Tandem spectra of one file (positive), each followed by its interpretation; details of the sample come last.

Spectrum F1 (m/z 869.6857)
79.0542 75 C6H7+
81.0698 185 C6H9+
83.0856 78 C6H11+
93.0698 103 C7H9+
95.0855 288 C7H11+
97.1010 97 C7H13+
104.0058 79
105.0701 131 C8H9+
107.0849 92 C8H11+
109.1011 93 C8H13+
119.0857 194 C9H11+
121.1012 166 C9H13+
123.1170 73 C9H15+
135.1166 168 C10H15+
147.1168 130 C11H15+
149.1331 75 C11H17+
161.1320 134 C12H17+
189.1646 77 C14H21+
215.1812 112
399.3262 999 C27H43O2+
589.5266 71
Assignment: Best ion formula, uncertain: C54H93O8+. Class: Steroids and steroid derivatives. Observed at 7.7 min.
Candidates for C27H46O4 [2M+H]+, with the chance of each: 3beta,7beta-Dihydroxy-5beta-cholestan-26-oic acid, CC(CCCC(C)C1CCC2C3C(O)CC4CC(O)CCC4(C)C3CCC12C)C(=O)O, p=30%; none of these, p=70%

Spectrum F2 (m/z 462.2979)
55.0544 171 C4H7+
56.0497 110 C3H6N+
67.0543 277 C5H7+
69.0698 175 C5H9+
70.0651 94 C4H8N+
75.0263 104
79.0540 94 C6H7+
81.0698 358 C6H9+
84.0807 189 C5H10N+
93.0698 203 C7H9+
95.0854 193 C7H11+
98.9842 123 H4O4P+
107.0855 124 C8H11+
109.1005 97 C8H13+
121.1010 123 C9H13+
165.0910 99 C10H13O2+
290.2834 421 C20H36N+
308.2945 579 C20H38NO+
388.2603 134 C20H39NO4P+ loss of C3H6O2
419.2144 100
444.2859 422 C23H43NO5P+ loss of H2O
462.2980 999 C23H45NO6P+ (precursor)
Assignment: Probably LPE O-18:3, C23H44NO6P, as [M+H]+. Observed at 7.4 min.

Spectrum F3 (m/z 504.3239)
57.0701 799 C4H9+
81.0699 49 C6H9+
105.0695 42 C8H9+
119.0864 45 C9H11+
133.1010 50 C10H13+
140.1204 51
192.9555 47
207.8728 47
210.8247 47
263.0462 779 C13H12O4P+
319.1087 647 C17H20O4P+
375.1713 999 C21H28O4P+
431.2340 747 C25H36O4P+ loss of C4H11N
487.2966 799 C29H44O4P+ loss of NH3
Assignment: Tentatively CC(C)(C)c1cc2c(c(C(C)(C)C)c1)OP(=O)(O)Oc1c(cc(C(C)(C)C)cc1C(C)(C)C)C2 (C29H43O4P, [M+NH4]+). Observed at 8.2 min.
Candidates for C29H43O4P [M+NH4]+, with the chance of each: CC(C)(C)c1cc2c(c(C(C)(C)C)c1)OP(=O)(O)Oc1c(cc(C(C)(C)C)cc1C(C)(C)C)C2, p=61%; none of these, p=39%

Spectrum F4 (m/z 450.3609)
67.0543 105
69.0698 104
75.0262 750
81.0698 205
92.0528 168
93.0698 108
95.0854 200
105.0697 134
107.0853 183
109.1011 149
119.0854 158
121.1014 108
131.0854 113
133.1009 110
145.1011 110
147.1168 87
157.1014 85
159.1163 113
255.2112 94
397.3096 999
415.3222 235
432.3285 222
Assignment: By mass alone: 159.1163 C12H15+, 157.1014 C12H13+, 147.1168 C11H15+, 145.1011 C11H13+, 133.1009 C10H13+, 131.0854 C10H11+, 121.1014 C9H13+, 119.0854 C9H11+, 109.1011 C8H13+, 107.0853 C8H11+, 105.0697 C8H9+, 95.0854 C7H11+, 93.0698 C7H9+, 81.0698 C6H9+, 69.0698 C5H9+, 67.0543 C5H7+. Observed at 7.7 min.

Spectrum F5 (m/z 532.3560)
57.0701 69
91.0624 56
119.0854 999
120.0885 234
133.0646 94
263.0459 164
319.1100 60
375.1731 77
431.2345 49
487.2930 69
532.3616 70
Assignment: By mass alone: 119.0854 C9H11+, 57.0701 C4H9+. Tentative formulas, best first: C30H50N3O3S+ 0.12. Observed at 8.5 min.

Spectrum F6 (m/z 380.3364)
57.0701 464 C4H9+
69.0698 46 C5H9+
71.0855 407 C5H11+
73.0648 45 C4H9O+
85.1011 174 C6H13+
89.0596 999
107.0701 89 C4H11O3+
133.0858 368
151.0959 54 C6H15O4+
177.1116 107
195.1230 428 C8H19O5+
257.2481 48
363.3100 604 C20H43O5+ loss of NH3
Assignment: [M+NH4]+ of C20H42O5; probably 3,6,9,12-Tetraoxatetracosan-1-ol, CCCCCCCCCCCCOCCOCCOCCOCCO or a near isomer. Class: Organooxygen compounds. Observed at 8.2 min.
Candidates for C20H42O5 [M+NH4]+, with the chance of each: 3,6,9,12-Tetraoxatetracosan-1-ol, CCCCCCCCCCCCOCCOCCOCCOCCO, p=79%; 2-[2-[2-[2-(5-methylundecoxy)ethoxy]ethoxy]ethoxy]ethanol, CCCCCCC(C)CCCCOCCOCCOCCOCCO, p=5%; none of these, p=16%

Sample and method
Organism: Mus musculus
Acquired on: Q Exactive
Study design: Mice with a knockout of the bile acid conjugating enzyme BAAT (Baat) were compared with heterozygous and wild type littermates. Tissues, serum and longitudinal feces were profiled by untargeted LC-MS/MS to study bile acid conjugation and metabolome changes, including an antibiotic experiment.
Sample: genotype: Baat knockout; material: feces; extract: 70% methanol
Study: BAAT knockout mouse metabolome
Accession: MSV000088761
